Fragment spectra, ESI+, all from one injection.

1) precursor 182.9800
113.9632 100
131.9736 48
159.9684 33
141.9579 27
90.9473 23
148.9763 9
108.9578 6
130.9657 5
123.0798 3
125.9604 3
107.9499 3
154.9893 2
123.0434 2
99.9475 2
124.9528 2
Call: Reads as inorganic or metal-containing ion. tR 3.4 min.

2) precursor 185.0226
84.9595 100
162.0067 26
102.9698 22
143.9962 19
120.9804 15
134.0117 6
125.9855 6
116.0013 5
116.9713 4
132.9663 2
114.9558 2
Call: Reads as calcium adduct ion (CaC5H9N2O3+). tR 9.1 min.

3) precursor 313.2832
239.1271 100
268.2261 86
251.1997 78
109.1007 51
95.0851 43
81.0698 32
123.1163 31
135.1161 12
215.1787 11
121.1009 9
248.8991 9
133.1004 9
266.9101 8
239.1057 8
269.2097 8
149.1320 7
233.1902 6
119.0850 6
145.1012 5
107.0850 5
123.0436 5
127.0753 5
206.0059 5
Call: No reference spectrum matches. No confident formula. Neutral losses: C2H7N to 268.2261. By mass alone: 127.0753 C7H11O2+, 123.1163 C9H15+, 109.1007 C8H13+, 107.0850 C8H11+, 95.0851 C7H11+, 81.0698 C6H9+. tR 9.7 min.

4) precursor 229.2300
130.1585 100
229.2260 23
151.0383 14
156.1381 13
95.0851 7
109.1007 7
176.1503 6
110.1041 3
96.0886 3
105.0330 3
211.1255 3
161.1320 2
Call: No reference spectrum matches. No confident formula. tR 9.9 min.

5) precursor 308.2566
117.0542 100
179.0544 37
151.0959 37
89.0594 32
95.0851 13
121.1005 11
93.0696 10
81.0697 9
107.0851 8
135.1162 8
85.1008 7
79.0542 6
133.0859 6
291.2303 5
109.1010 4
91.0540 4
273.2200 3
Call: Ion formula C19H34NO2+; adduct and structure open. This scan alone may not settle the call. Some main peaks are unassigned, so the spectrum may be mixed. tR 10.3 min.

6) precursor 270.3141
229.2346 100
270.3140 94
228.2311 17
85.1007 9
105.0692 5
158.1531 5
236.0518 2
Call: Ion formula C18H40N+; adduct and structure open. Some main peaks are unassigned, so the spectrum may be mixed. tR 10.7 min.

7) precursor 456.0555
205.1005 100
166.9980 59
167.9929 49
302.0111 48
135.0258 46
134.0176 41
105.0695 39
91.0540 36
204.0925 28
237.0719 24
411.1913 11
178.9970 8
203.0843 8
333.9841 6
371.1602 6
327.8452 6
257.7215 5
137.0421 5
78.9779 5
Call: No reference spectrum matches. Formula candidates: C22H18NO6S2+ (81% of fragment height). By mass alone: 105.0695 C8H9+, 91.0540 C7H7+. tR 10.8 min.

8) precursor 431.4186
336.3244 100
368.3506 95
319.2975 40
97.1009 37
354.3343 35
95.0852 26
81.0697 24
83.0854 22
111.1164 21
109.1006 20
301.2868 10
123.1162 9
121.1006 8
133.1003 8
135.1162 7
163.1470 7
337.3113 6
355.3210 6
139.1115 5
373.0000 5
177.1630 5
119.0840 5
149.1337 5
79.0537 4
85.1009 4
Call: Best ion formula, uncertain: C25H55N2O3+. tR 11.0 min.
Peak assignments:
  79.0537 = C6H7+
  81.0697 = C6H9+
  83.0854 = C6H11+
  85.1009 = C6H13+
  95.0852 = C7H11+
  97.1009 = C7H13+
  109.1006 = C8H13+
  111.1164 = C8H15+
  121.1006 = C9H13+
  123.1162 = C9H15+
  133.1003 = C10H13+
  135.1162 = C10H15+
  139.1115 = C9H15O+
  163.1470 = C12H19+
  177.1630 = C13H21+
  336.3244 = C22H42NO+ loss of C3H13NO2
  354.3343 = C22H44NO2+ loss of C3H11NO
  368.3506 = C23H46NO2+ loss of C2H9NO

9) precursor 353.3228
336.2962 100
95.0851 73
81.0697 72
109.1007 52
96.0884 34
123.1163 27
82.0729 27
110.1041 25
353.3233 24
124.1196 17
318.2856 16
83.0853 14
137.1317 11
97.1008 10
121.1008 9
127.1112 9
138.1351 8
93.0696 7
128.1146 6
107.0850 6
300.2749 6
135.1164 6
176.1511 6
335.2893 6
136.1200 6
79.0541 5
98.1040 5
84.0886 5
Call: Ion formula C22H42NO2+; adduct and structure open. The selected precursor is its M+1 isotope peak. tR 11.0 min.

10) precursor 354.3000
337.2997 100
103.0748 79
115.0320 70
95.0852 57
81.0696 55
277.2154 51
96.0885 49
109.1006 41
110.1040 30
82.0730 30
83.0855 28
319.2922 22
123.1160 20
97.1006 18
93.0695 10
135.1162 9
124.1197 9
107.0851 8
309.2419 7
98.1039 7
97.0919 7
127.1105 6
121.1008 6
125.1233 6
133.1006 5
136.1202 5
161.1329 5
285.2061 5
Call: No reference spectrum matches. No confident formula. By mass alone: 135.1162 C10H15+, 133.1006 C10H13+, 123.1160 C9H15+, 121.1008 C9H13+, 109.1006 C8H13+, 107.0851 C8H11+, 103.0748 C5H11O2+, 97.1006 C7H13+, 95.0852 C7H11+, 93.0695 C7H9+, 83.0855 C6H11+, 81.0696 C6H9+. tR 11.0 min.

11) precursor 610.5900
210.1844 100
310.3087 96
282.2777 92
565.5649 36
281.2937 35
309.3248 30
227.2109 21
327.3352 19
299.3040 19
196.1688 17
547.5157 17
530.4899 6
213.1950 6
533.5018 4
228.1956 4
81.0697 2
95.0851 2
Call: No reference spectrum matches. Formula candidates: C42H76NO+ (47% of fragment height). tR 11.1 min.

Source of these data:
Source given for the study: environmental samples
MS platform: Q Exactive
Sample: extract: solid phase extraction (PPL), methanol; setting: Amazon rain-forest soil; method: C18 reverse phase, positive mode, Q Exactive; material: soil dissolved organic matter
Dataset: Soil DOM
